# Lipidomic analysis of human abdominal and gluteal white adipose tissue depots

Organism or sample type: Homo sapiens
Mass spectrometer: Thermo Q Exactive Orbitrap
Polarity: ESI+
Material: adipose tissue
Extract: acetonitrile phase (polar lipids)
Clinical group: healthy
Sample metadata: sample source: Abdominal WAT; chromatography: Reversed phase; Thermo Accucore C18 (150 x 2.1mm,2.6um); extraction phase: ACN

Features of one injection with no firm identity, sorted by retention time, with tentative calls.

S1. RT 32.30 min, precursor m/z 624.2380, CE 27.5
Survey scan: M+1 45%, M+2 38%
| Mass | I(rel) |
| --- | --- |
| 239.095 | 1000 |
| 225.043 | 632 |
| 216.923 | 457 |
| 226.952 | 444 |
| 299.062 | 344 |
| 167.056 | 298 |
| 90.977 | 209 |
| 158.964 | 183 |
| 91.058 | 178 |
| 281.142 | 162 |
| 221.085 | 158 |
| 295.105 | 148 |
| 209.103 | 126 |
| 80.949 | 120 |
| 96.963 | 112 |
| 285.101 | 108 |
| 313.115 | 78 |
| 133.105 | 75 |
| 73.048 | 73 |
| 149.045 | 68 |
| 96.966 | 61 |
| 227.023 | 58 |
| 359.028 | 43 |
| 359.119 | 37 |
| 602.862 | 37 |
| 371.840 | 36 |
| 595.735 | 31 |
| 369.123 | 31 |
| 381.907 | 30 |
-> Likely siloxane background ion.

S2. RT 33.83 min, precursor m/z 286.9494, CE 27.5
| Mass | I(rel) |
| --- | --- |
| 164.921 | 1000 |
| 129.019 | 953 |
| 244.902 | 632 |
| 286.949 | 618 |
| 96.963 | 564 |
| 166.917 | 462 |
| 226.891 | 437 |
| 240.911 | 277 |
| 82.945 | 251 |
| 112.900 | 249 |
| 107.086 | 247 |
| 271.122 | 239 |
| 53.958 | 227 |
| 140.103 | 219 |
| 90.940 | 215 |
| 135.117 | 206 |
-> Likely inorganic or metal-containing ion. The spectrum may be mixed.

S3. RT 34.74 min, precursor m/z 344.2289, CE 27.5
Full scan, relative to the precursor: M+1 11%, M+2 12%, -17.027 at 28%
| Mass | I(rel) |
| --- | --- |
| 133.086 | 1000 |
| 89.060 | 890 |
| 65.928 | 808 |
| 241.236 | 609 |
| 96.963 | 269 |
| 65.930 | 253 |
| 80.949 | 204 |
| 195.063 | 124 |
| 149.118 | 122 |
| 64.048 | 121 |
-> Tentatively heptaethylene glycol, OCCOCCOCCOCCOCCOCCOCCO (C14H30O8, [M+NH4]+).
